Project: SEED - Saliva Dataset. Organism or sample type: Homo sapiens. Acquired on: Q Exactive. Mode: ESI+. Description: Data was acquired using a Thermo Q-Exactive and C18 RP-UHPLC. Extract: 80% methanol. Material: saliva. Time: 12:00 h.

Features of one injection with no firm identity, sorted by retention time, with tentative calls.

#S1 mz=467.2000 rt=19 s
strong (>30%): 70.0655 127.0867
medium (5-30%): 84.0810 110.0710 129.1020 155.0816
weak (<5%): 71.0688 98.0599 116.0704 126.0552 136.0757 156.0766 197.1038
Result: Fragments with one fitting formula: 155.0816 C7H11N2O2+, 127.0867 C6H11N2O+, 110.0710 C5H8N3+, 84.0810 C5H10N+, 70.0655 C4H8N+. Possible markers: 84.0810 (lysine or pipecolate immonium), 70.0655 (proline immonium). No confident formula. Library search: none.

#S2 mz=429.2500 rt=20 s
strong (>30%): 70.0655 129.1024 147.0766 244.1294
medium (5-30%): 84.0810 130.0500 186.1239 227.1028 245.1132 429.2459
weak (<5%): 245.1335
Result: Fragments with one fitting formula: 147.0766 C5H11N2O3+, 130.0500 C5H8NO3+, 129.1024 C6H13N2O+, 84.0810 C5H10N+, 70.0655 C4H8N+. Possible markers: 70.0655 (proline immonium). Candidate ion formulas, none certain: C23H33N4O4+ 0.11. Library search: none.

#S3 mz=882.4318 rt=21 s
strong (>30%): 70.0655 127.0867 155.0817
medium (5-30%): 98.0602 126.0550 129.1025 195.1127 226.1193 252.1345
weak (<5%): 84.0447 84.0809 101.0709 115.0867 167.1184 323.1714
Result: Fragments with one fitting formula: 155.0817 C7H11N2O2+, 129.1025 C6H13N2O+, 127.0867 C6H11N2O+, 126.0550 C6H8NO2+, 98.0602 C5H8NO+, 70.0655 C4H8N+. Possible markers: 70.0655 (proline immonium). No confident formula. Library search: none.

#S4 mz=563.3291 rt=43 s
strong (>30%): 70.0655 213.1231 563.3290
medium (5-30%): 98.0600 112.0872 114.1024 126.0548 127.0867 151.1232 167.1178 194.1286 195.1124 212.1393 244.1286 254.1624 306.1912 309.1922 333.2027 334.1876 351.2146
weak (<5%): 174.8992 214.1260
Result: Tentative composition C26H43N8O6+. Confidence 0.60.
Candidates for C26H42N8O6 [M+H]+, with the chance of each: NC(N)=NCCCC(NC(=O)C1CCCN1C(=O)C1CCCN1)C(=O)N1CCCC1C(=O)N1CCCC1C(=O)O 0.16; something else 0.84
Assigned peaks: 563.3290 C26H43N8O6+ (precursor); 351.2146 C16H27N6O3+; 334.1876 C16H24N5O3+; 309.1922 C15H25N4O3+; 306.1912 C14H28NO6+; 244.1286 C10H18N3O4+; 213.1231 C10H17N2O3+; 212.1393 C10H18N3O2+; 195.1124 C10H15N2O2+; 194.1286 C10H16N3O+; 167.1178 C9H15N2O+; 151.1232 C9H15N2+; 127.0867 C6H11N2O+; 126.0548 C6H8NO2+; 114.1024 C5H12N3+; 112.0872 C5H10N3+; 98.0600 C5H8NO+; 70.0655 C4H8N+

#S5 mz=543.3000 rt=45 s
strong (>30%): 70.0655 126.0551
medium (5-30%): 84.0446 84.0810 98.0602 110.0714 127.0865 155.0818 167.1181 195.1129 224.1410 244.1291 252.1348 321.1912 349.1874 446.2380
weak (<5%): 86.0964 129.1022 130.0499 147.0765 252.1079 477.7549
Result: Fragments with one fitting formula: 167.1181 C9H15N2O+, 155.0818 C7H11N2O2+, 127.0865 C6H11N2O+, 126.0551 C6H8NO2+, 110.0714 C5H8N3+, 98.0602 C5H8NO+, 84.0810 C5H10N+, 84.0446 C4H6NO+, 70.0655 C4H8N+. Possible markers: 110.0714 (histidine immonium), 84.0446 (glutamate or glutamine fragment), 70.0655 (proline immonium). Candidate ion formulas, none certain: C29H43N4O4S+ 0.08. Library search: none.

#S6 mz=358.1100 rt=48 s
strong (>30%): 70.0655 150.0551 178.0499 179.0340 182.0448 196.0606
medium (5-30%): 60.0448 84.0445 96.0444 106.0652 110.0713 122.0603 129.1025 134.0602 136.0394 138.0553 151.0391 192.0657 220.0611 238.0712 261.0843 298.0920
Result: Fragments with one fitting formula: 138.0553 C7H8NO2+, 129.1025 C6H13N2O+, 122.0603 C7H8NO+, 110.0713 C5H8N3+, 106.0652 C7H8N+, 96.0444 C5H6NO+, 84.0445 C4H6NO+, 70.0655 C4H8N+, 60.0448 C2H6NO+. Possible markers: 110.0713 (histidine immonium), 70.0655 (proline immonium). No confident formula. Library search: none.

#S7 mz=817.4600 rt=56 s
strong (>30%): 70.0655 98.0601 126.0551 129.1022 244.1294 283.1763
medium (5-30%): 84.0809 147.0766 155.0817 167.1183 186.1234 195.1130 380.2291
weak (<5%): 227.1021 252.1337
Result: Tentative composition C38H61N10O10+. Likely class: Polypeptides. Confidence 0.90.
Assigned peaks: 244.1294 C10H18N3O4+; 195.1130 C10H15N2O2+; 186.1234 C8H16N3O2+; 167.1183 C9H15N2O+; 155.0817 C7H11N2O2+; 147.0766 C5H11N2O3+; 129.1022 C6H13N2O+; 126.0551 C6H8NO2+; 98.0601 C5H8NO+; 84.0809 C5H10N+; 70.0655 C4H8N+

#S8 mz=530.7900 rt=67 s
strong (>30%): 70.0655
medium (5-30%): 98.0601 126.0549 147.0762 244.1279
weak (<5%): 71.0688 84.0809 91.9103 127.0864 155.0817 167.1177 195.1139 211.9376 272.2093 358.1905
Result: Fragments with one fitting formula: 147.0762 C5H11N2O3+, 126.0549 C6H8NO2+, 98.0601 C5H8NO+, 70.0655 C4H8N+. Possible markers: 70.0655 (proline immonium). No confident formula. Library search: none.

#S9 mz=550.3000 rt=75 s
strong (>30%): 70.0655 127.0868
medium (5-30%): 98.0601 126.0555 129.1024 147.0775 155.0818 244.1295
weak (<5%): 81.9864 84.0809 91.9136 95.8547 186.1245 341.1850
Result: Fragments with one fitting formula: 155.0818 C7H11N2O2+, 129.1024 C6H13N2O+, 127.0868 C6H11N2O+, 126.0555 C6H8NO2+, 98.0601 C5H8NO+, 70.0655 C4H8N+. Possible markers: 70.0655 (proline immonium). No confident formula. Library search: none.

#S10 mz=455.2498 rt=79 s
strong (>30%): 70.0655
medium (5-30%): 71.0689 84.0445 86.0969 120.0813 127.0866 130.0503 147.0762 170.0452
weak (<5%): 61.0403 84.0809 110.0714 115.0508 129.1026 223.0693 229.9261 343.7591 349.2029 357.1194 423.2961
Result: Fragments with one fitting formula: 147.0762 C5H11N2O3+, 130.0503 C5H8NO3+, 127.0866 C6H11N2O+, 120.0813 C8H10N+, 86.0969 C5H12N+, 84.0445 C4H6NO+, 70.0655 C4H8N+. Possible markers: 70.0655 (proline immonium). Candidate ion formulas, none certain: C21H35N4O7+ 0.11. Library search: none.

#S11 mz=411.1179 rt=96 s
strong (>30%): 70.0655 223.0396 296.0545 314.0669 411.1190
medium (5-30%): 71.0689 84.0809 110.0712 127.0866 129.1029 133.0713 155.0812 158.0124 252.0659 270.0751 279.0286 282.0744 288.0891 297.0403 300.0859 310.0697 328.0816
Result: Mass differences fit C5H7NO3 to 282.0744. Fragments with one fitting formula: 129.1029 C6H13N2O+, 127.0866 C6H11N2O+, 110.0712 C5H8N3+, 84.0809 C5H10N+, 70.0655 C4H8N+. Possible markers: 70.0655 (proline immonium). No confident formula. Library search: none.

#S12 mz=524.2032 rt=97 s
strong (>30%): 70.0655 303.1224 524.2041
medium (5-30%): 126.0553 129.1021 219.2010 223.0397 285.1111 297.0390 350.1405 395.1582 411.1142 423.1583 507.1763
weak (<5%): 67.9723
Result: Mass differences fit NH3 to 507.1763. Candidate ion formulas, none certain: C27H30N3O8+ 0.71; C22H35N3NaO8S+ 0.18. Assuming C27H30N3O8+: assigned ions: 507.1763 C27H27N2O8+, 350.1405 C21H20NO4+, 303.1224 C17H19O5+, 297.0390 C16H9O6+, 129.1021 C6H13N2O+, 126.0553 C6H8NO2+, 70.0655 C4H8N+. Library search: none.

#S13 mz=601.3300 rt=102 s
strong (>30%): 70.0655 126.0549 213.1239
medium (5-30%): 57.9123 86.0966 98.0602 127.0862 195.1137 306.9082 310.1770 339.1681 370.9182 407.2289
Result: Fragments with one fitting formula: 126.0549 C6H8NO2+, 98.0602 C5H8NO+, 86.0966 C5H12N+, 70.0655 C4H8N+. Possible markers: 86.0966 (leucine or isoleucine immonium), 70.0655 (proline immonium). No confident formula. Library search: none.

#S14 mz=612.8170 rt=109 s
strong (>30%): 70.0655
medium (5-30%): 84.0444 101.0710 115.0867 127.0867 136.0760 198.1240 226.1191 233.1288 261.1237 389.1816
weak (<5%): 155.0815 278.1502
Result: Fragments with one fitting formula: 136.0760 C8H10NO+, 127.0867 C6H11N2O+, 115.0867 C5H11N2O+, 101.0710 C4H9N2O+, 84.0444 C4H6NO+, 70.0655 C4H8N+. Possible markers: 70.0655 (proline immonium). No confident formula. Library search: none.

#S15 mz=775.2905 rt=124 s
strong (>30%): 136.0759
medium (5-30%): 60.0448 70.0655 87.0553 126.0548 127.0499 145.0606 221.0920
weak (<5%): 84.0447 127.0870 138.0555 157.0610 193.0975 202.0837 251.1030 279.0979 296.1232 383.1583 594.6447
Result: Tentative composition C33H43N8O14+. Confidence 0.69.
Assigned peaks: 251.1030 C12H15N2O4+; 221.0920 C11H13N2O3+; 145.0606 C5H9N2O3+; 136.0759 C8H10NO+; 127.0499 C5H7N2O2+; 126.0548 C6H8NO2+; 87.0553 C3H7N2O+; 84.0447 C4H6NO+; 70.0655 C4H8N+; 60.0448 C2H6NO+

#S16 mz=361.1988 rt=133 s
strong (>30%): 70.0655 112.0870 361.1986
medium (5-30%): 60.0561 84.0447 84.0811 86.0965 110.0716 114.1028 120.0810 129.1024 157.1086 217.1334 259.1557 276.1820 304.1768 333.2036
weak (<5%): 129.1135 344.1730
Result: Mass differences fit CO to 333.2036. Fragments with one fitting formula: 157.1086 C6H13N4O+, 129.1024 C6H13N2O+, 120.0810 C8H10N+, 114.1028 C5H12N3+, 112.0870 C5H10N3+, 110.0716 C5H8N3+, 86.0965 C5H12N+, 84.0811 C5H10N+, 84.0447 C4H6NO+, 70.0655 C4H8N+. Possible markers: 70.0655 (proline immonium). Candidate ion formulas, none certain: C17H25N6O3+ 0.40. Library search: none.

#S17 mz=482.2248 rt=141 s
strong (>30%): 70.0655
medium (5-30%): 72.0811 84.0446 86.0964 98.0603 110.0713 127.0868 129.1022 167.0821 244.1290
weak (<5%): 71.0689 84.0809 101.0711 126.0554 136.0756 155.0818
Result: Fragments with one fitting formula: 167.0821 C8H11N2O2+, 129.1022 C6H13N2O+, 127.0868 C6H11N2O+, 110.0713 C5H8N3+, 98.0603 C5H8NO+, 86.0964 C5H12N+, 84.0446 C4H6NO+, 72.0811 C4H10N+, 70.0655 C4H8N+. Possible markers: 70.0655 (proline immonium). Candidate ion formulas, none certain: C21H32N5O8+ 0.11. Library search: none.

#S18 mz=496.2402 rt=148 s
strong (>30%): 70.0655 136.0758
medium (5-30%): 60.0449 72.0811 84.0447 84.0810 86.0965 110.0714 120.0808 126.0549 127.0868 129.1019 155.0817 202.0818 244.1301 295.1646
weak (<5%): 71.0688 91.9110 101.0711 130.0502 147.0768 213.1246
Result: Ion C22H34N5O8+, likely [M+H]+ of C22H33N5O8; structure open. This scan alone may not settle the call. Confidence 0.91.
Candidates for C22H33N5O8 [M+H]+, with the chance of each: CC(C)CC(NC(=O)C(Cc1ccc(O)cc1)NC(=O)C(CC(N)=O)NC(=O)C(N)CO)C(=O)O (in silico) 0.08; CCC(C)C(NC(=O)C(Cc1ccc(O)cc1)NC(=O)C(CC(N)=O)NC(=O)C(N)CO)C(=O)O (in silico) 0.06; something else 0.86
Assigned peaks: 295.1646 C15H23N2O4+; 244.1301 C10H18N3O4+; 202.0818 C7H12N3O4+; 155.0817 C7H11N2O2+; 147.0768 C5H11N2O3+; 136.0758 C8H10NO+; 129.1019 C6H13N2O+; 127.0868 C6H11N2O+; 126.0549 C6H8NO2+; 120.0808 C8H10N+; 110.0714 C5H8N3+; 86.0965 C5H12N+; 84.0810 C5H10N+; 84.0447 C4H6NO+; 72.0811 C4H10N+; 70.0655 C4H8N+; 60.0449 C2H6NO+

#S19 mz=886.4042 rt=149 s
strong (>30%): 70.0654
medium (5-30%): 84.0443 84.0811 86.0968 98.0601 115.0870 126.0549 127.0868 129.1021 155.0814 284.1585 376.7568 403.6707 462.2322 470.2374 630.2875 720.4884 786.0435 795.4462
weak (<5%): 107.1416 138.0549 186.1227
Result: Fragments with one fitting formula: 129.1021 C6H13N2O+, 127.0868 C6H11N2O+, 126.0549 C6H8NO2+, 115.0870 C5H11N2O+, 98.0601 C5H8NO+, 86.0968 C5H12N+, 84.0811 C5H10N+, 84.0443 C4H6NO+, 70.0654 C4H8N+. Possible markers: 84.0443 (glutamate or glutamine fragment), 70.0654 (proline immonium). No confident formula. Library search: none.

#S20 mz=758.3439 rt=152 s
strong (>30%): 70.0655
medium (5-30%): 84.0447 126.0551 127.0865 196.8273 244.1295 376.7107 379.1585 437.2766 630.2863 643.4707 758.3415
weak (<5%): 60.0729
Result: Ion C32H49N9NaO11+, likely [M+Na]+ of C32H49N9O11; structure open. Another ion of the same compound would help confirm this. Confidence 0.78.
Assigned peaks: 758.3415 C32H49N9NaO11+ (precursor); 244.1295 C10H18N3O4+; 127.0865 C6H11N2O+; 126.0551 C6H8NO2+; 84.0447 C4H6NO+; 70.0655 C4H8N+

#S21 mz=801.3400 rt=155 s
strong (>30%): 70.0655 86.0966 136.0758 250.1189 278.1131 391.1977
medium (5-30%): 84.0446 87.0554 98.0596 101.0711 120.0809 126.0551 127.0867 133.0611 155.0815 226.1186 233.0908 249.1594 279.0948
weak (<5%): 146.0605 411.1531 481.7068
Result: Ion C36H49N8O13+, likely [M+H]+ of C36H48N8O13; structure open. This scan alone may not settle the call. Confidence 0.88.
Assigned peaks: 278.1131 C13H16N3O4+; 250.1189 C12H16N3O3+; 249.1594 C14H21N2O2+; 226.1186 C10H16N3O3+; 155.0815 C7H11N2O2+; 146.0605 C9H8NO+; 136.0758 C8H10NO+; 133.0611 C4H9N2O3+; 127.0867 C6H11N2O+; 126.0551 C6H8NO2+; 120.0809 C8H10N+; 101.0711 C4H9N2O+; 98.0596 C5H8NO+; 87.0554 C3H7N2O+; 86.0966 C5H12N+; 84.0446 C4H6NO+; 70.0655 C4H8N+

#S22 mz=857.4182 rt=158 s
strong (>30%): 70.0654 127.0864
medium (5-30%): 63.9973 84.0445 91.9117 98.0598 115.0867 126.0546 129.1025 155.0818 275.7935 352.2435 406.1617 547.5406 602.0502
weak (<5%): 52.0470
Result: Fragments with one fitting formula: 155.0818 C7H11N2O2+, 129.1025 C6H13N2O+, 115.0867 C5H11N2O+, 84.0445 C4H6NO+, 70.0654 C4H8N+. Possible markers: 70.0654 (proline immonium). No confident formula. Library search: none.
